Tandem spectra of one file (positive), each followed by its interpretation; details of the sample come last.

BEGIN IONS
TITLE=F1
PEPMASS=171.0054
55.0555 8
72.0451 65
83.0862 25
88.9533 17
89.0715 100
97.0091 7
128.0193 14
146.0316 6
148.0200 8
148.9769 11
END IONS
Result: No annotation. Observed at 5.3 min.

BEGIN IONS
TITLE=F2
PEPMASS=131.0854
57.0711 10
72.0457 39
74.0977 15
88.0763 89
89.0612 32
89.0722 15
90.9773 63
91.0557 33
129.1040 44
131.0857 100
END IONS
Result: By mass alone: 57.0711 C4H9+. Observed at 5.3 min.

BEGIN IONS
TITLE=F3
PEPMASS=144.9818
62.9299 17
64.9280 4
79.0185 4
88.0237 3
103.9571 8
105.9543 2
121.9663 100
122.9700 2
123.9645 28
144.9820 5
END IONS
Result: Reads as inorganic or metal-containing ion. Observed at 5.3 min.

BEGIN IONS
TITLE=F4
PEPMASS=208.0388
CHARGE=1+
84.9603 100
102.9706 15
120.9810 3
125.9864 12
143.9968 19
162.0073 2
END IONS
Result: Probably not a sample metabolite as such: calcium adduct ion, CaC7H10N3O2+. Observed at 5.3 min.

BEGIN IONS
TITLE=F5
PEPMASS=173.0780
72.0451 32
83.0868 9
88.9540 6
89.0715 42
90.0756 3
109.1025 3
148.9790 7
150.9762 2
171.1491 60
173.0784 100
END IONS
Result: Not annotated. Observed at 5.3 min.

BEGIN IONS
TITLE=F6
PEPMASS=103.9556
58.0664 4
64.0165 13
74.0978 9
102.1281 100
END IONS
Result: No confident match or formula. Observed at 5.3 min.

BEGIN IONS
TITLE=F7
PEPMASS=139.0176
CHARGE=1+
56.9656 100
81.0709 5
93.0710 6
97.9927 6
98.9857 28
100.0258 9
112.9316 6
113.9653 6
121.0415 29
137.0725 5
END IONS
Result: Probably not a sample metabolite as such: calcium adduct ion, CaC4H7N2O+. Observed at 5.4 min.

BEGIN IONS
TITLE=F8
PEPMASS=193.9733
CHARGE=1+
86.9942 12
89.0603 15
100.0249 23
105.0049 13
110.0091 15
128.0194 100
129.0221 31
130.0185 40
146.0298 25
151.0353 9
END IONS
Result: No confident match or formula. Observed at 5.4 min.

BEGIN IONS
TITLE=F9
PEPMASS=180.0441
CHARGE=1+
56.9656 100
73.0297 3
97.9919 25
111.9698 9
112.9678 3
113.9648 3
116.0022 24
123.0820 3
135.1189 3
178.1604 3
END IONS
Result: Probably not a sample metabolite as such: calcium adduct ion, CaC6H10N3O+. Observed at 5.4 min.

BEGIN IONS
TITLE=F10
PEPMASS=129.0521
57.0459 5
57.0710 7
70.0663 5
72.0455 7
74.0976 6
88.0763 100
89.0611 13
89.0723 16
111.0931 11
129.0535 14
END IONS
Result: By mass alone: 89.0611 C4H9O2+, 57.0710 C4H9+. Observed at 5.4 min.

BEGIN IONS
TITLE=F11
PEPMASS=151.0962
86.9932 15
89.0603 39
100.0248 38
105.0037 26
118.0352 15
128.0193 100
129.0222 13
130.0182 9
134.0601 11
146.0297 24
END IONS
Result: The ion is C6H15O4+. Some main peaks are unassigned, so the spectrum may be mixed. Observed at 5.4 min.

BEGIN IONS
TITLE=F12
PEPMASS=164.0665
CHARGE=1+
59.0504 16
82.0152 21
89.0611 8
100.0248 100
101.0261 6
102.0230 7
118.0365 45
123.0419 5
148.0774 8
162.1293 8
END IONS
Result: Probably not a sample metabolite as such: magnesium adduct ion, MgC6H10N3O+. A better scan would help confirm this. Observed at 5.4 min.

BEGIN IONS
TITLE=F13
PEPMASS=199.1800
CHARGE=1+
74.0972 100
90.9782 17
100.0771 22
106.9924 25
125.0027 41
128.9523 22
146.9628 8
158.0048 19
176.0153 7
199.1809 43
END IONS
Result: C11H23N2O+; most likely C11H22N2O as [M+H]+. No structure assigned. Observed at 5.5 min.

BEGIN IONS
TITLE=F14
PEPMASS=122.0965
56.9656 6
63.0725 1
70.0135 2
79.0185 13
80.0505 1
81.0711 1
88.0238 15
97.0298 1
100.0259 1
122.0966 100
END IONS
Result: The ion is C8H12N+. A better scan would help confirm this. Observed at 5.5 min.

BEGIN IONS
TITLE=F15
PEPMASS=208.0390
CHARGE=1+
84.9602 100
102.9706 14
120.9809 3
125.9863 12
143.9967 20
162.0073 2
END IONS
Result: Probably not a sample metabolite as such: calcium adduct ion, CaC7H10N3O2+. Observed at 5.5 min.

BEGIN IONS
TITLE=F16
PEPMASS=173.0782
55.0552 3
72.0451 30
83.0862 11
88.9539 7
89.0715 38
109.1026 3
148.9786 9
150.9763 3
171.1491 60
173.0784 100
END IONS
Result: The ion is C6H14NaO4+. Another ion of the same compound would help confirm this. Some main peaks are unassigned, so the spectrum may be mixed. Observed at 5.5 min.

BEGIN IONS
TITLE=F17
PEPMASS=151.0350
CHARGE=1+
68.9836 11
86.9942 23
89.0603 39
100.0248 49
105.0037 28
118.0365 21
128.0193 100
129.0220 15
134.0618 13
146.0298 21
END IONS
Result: Probably not a sample metabolite as such: magnesium adduct ion, MgC5H7N2O2+. Observed at 5.5 min.

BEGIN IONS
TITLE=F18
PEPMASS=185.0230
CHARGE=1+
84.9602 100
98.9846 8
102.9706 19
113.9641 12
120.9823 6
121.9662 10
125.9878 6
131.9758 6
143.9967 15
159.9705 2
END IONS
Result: Probably not a sample metabolite as such: calcium adduct ion, CaC6H8N3Na+. Observed at 5.5 min.

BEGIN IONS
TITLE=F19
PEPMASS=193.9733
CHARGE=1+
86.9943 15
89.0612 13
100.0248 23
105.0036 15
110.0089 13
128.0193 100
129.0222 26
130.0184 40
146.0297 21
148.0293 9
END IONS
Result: Unassigned. Observed at 5.5 min.

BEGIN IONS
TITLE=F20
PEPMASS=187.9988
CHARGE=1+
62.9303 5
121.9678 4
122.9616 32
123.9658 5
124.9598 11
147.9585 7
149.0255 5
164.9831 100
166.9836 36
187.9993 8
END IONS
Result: Reads as inorganic or metal-containing ion. Observed at 5.6 min.

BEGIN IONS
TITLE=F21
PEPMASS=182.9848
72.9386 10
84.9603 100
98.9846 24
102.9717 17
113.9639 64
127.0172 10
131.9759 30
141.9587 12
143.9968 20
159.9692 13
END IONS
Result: Reads as inorganic or metal-containing ion. A better scan would help confirm this. Observed at 5.6 min.

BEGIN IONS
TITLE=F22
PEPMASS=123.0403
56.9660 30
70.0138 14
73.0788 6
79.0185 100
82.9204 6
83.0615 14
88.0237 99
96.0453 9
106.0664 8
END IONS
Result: No annotation. Observed at 5.6 min.

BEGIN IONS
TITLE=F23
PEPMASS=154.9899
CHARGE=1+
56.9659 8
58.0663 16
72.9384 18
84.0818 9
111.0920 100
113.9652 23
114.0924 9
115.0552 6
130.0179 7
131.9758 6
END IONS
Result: No annotation. Observed at 5.6 min.

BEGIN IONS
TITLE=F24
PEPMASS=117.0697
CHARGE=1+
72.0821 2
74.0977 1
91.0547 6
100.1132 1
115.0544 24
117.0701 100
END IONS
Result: The ion is C9H9+. Observed at 5.6 min.

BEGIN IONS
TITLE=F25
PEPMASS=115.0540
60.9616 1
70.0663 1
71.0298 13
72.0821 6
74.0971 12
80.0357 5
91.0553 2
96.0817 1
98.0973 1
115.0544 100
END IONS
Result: By mass alone: 91.0553 C7H7+. Observed at 5.6 min.

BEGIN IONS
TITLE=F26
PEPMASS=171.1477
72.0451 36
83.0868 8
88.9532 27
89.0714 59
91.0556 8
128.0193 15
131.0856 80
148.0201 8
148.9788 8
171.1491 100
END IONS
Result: The ion is C9H19N2O+. A better scan would help confirm this. Observed at 5.6 min.

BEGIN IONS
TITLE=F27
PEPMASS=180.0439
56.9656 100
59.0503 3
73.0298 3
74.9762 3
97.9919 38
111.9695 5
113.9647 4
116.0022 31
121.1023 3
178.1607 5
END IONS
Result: Probably not a sample metabolite as such: calcium adduct ion, CaC6H10N3O+. Observed at 5.7 min.

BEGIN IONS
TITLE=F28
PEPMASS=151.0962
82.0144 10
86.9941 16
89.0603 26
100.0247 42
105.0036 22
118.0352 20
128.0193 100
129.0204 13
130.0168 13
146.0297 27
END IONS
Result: The ion is C6H15O4+. Some main peaks are unassigned, so the spectrum may be mixed. Observed at 5.7 min.

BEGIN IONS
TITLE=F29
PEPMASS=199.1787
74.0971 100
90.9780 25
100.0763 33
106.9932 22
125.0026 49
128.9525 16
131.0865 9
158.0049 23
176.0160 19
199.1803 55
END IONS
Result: C11H23N2O+; most likely C11H22N2O as [M+H]+. No structure assigned. Observed at 5.7 min.

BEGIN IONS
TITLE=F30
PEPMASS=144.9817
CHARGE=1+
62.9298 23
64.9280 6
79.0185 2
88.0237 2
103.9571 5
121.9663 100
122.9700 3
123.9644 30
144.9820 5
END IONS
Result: Reads as inorganic or metal-containing ion. Observed at 5.7 min.

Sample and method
Organism listed for the study: Law enforcement seizures, Powder
Material: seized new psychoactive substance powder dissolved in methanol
Extract: methanol
Data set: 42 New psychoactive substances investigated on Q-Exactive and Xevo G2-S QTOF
